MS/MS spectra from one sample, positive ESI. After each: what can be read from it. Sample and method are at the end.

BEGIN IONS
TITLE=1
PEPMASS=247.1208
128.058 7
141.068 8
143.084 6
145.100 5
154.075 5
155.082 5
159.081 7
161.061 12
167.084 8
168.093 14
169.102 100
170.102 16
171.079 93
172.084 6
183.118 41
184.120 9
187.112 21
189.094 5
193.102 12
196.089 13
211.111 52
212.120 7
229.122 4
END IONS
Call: Reads as calcium adduct ion (CaC10H23O4+). (p = 0.50). Retention 677 s.

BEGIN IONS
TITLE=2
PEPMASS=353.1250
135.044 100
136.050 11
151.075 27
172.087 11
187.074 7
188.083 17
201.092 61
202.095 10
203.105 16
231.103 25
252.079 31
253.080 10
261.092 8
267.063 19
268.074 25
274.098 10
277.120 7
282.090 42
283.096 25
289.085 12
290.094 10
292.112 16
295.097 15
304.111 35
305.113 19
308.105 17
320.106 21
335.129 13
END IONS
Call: Reads as calcium adduct ion (CaC13H29O6S+). (p = 0.60). Retention 782 s.

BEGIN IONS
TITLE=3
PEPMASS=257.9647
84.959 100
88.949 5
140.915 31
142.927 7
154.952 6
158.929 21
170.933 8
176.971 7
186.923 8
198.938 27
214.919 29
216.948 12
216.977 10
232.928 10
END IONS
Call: Reads as inorganic or metal-containing ion. (p = 0.80). Retention 42 s.

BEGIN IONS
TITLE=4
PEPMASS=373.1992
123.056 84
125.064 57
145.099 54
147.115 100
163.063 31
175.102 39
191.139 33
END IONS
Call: A weak lead: FA 20:5;O3, C20H30O5, [M+Na]+. Retention 331 s.

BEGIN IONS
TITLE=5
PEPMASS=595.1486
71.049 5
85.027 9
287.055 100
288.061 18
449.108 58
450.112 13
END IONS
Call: Ion C30H27O13+, likely [M+H]+ of C30H26O13; structure open. Likely class: Flavonoids. (p = 0.73). Retention 345 s.
Candidates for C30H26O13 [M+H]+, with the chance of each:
  Tiliroside, O=C(C=Cc1ccc(O)cc1)OCC1OC(Oc2c(-c3ccc(O)cc3)oc3cc(O)cc(O)c3c2=O)C(O)C(O)C1O 10%
  buddlenoid A, O=C(C=Cc1ccc(O)cc1)OCC1OC(Oc2cc(O)c3c(=O)c(O)c(-c4ccc(O)cc4)oc3c2)C(O)C(O)C1O 5%
  O=C(C=Cc1ccc(O)cc1)OCC1OC(Oc2cc3c(O)cc(=O)cc-3oc2-c2ccc(O)c(O)c2)C(O)C(O)C1O 4%
  7-O-(4-Hydroxycinnamoyl) astragalin, O=C(C=Cc1ccc(O)cc1)Oc1cc(O)c2c(=O)c(OC3OC(CO)C(O)C(O)C3O)c(-c3ccc(O)cc3)oc2c1 3%
  something else 78%
Assigned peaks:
  449.108 = C21H21O11+
  287.055 = C15H11O6+
  85.027 = C4H5O2+
  71.049 = C4H7O+

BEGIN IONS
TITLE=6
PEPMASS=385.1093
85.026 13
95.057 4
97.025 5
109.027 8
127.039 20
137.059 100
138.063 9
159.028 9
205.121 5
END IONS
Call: Ion C17H21O10+, likely [M+H]+ of C17H20O10; structure open. Likely class: Organooxygen compounds. (p = 0.74). Retention 266 s.
Assigned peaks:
  205.121 = C13H17O2+
  159.028 = C6H7O5+
  137.059 = C8H9O2+
  127.039 = C6H7O3+
  109.027 = C6H5O2+

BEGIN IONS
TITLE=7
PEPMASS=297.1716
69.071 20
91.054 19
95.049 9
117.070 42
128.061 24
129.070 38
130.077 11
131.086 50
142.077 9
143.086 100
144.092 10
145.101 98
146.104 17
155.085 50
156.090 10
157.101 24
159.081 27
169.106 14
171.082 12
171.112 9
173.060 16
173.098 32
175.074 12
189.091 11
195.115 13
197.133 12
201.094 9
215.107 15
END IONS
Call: Ion formula probably C16H25O5+. (p = 0.63). Retention 705 s.
Assigned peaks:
  215.107 = C14H15O2+ loss of C2H10O3
  197.133 = C15H17+
  195.115 = C15H15+
  159.081 = C11H11O+
  157.101 = C12H13+
  155.085 = C12H11+
  145.101 = C11H13+
  143.086 = C11H11+
  131.086 = C10H11+
  129.070 = C10H9+
  117.070 = C9H9+
  95.049 = C6H7O+
  91.054 = C7H7+
  69.071 = C5H9+

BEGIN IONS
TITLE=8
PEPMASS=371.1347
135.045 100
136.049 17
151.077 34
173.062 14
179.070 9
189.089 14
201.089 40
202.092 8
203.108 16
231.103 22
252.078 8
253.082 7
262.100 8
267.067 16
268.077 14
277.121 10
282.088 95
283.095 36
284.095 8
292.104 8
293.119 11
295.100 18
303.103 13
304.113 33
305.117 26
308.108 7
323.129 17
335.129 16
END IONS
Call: Reads as calcium adduct ion (CaC16H27O7+). (p = 0.53). Retention 782 s.

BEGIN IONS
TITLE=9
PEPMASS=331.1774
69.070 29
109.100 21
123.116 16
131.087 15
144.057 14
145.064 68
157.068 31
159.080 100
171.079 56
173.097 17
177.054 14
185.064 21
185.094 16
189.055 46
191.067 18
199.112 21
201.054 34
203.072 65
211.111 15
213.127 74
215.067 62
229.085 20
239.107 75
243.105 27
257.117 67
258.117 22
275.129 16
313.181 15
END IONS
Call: Reads as calcium adduct ion (CaC15H31O5+). (p = 0.57). Retention 545 s.

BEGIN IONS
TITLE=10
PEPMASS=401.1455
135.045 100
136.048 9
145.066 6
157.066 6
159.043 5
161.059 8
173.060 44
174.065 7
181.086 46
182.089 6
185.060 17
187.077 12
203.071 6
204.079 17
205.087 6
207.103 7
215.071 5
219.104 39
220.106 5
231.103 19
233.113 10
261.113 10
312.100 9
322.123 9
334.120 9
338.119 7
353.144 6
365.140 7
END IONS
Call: Reads as calcium adduct ion (CaC17H29O8+). (p = 0.52). Retention 786 s.

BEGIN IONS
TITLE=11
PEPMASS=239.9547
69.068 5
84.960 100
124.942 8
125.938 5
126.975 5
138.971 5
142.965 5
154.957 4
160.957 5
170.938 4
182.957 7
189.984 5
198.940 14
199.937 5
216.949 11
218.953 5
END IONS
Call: Reads as inorganic or metal-containing ion. (p = 0.80). Retention 40 s.

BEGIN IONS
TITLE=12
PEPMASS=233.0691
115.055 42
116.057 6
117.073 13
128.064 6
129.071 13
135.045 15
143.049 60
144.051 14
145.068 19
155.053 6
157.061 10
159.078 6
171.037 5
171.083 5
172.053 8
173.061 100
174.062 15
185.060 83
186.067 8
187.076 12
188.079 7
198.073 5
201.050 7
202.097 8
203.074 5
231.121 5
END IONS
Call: Reads as calcium adduct ion (CaC8H17O5+). (p = 0.51). Retention 789 s.

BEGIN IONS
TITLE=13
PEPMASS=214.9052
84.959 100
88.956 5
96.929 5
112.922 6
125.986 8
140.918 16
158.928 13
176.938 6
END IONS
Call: Reads as inorganic or metal-containing ion. (p = 0.80). Retention 39 s.

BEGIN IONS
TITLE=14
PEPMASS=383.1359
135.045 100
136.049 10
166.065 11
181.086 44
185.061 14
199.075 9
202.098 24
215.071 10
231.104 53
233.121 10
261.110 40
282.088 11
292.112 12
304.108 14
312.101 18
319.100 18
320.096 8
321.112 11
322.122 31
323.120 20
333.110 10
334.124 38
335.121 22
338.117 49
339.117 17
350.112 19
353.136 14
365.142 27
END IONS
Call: Reads as calcium adduct ion (CaC14H31O7S+). (p = 0.68). Retention 787 s.

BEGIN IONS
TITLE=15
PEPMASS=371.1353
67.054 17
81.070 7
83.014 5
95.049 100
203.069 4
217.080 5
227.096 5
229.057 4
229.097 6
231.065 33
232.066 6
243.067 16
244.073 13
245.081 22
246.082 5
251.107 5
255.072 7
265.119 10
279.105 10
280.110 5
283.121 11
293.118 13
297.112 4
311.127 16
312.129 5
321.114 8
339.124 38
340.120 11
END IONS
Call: Ion formula probably C18H19N4O5+. (p = 0.52). Retention 724 s.
Assigned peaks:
  283.121 = C15H15N4O2+ loss of C3H4O3
  279.105 = C12H15N4O4+ loss of C6H4O
  255.072 = C9H11N4O5+
  231.065 = C13H11O4+
  229.097 = C13H13N2O2+
  229.057 = C7H9N4O5+
  217.080 = C8H13N2O5+
  203.069 = C12H11O3+
  95.049 = C6H7O+
  83.014 = C4H3O2+
  81.070 = C6H9+
  67.054 = C5H7+

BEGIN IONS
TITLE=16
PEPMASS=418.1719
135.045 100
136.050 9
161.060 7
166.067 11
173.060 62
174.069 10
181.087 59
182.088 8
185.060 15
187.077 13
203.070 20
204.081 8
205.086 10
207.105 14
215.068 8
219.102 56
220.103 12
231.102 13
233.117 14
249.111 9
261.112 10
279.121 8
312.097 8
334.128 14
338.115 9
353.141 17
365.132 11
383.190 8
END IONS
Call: Reads as calcium adduct ion (CaC17H32NO8+). (p = 0.59). Retention 788 s.

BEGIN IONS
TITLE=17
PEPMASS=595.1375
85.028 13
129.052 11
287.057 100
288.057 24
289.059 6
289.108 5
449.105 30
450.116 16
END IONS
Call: Ion C30H27O13+, likely [M+H]+ of C30H26O13; structure open. Likely class: Flavonoids. (p = 0.73). Retention 341 s.
Candidates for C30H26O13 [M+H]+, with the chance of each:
  Tiliroside, O=C(C=Cc1ccc(O)cc1)OCC1OC(Oc2c(-c3ccc(O)cc3)oc3cc(O)cc(O)c3c2=O)C(O)C(O)C1O 10%
  buddlenoid A, O=C(C=Cc1ccc(O)cc1)OCC1OC(Oc2cc(O)c3c(=O)c(O)c(-c4ccc(O)cc4)oc3c2)C(O)C(O)C1O 5%
  O=C(C=Cc1ccc(O)cc1)OCC1OC(Oc2cc3c(O)cc(=O)cc-3oc2-c2ccc(O)c(O)c2)C(O)C(O)C1O 4%
  7-O-(4-Hydroxycinnamoyl) astragalin, O=C(C=Cc1ccc(O)cc1)Oc1cc(O)c2c(=O)c(OC3OC(CO)C(O)C(O)C3O)c(-c3ccc(O)cc3)oc2c1 3%
  something else 78%
Assigned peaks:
  289.108 = C16H17O5+
  287.057 = C15H11O6+
  85.028 = C4H5O2+

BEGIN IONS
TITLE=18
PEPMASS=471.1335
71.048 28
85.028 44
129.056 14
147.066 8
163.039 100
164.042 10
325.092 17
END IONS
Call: Reads as metal adduct ion. (p = 0.58). Retention 358 s.

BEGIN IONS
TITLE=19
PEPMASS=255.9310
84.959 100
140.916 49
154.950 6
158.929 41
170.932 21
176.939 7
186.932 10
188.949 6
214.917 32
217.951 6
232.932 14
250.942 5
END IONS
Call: Reads as inorganic or metal-containing ion. (p = 0.80). Retention 43 s.

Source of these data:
Species: Eremophila biserrata
Acquired on: micrOTOF-Q II
Preparation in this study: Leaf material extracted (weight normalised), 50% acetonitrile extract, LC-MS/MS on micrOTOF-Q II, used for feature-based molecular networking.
Material: leaf extract
Phylogenetic clade: h14
Setting: eremean
Dataset: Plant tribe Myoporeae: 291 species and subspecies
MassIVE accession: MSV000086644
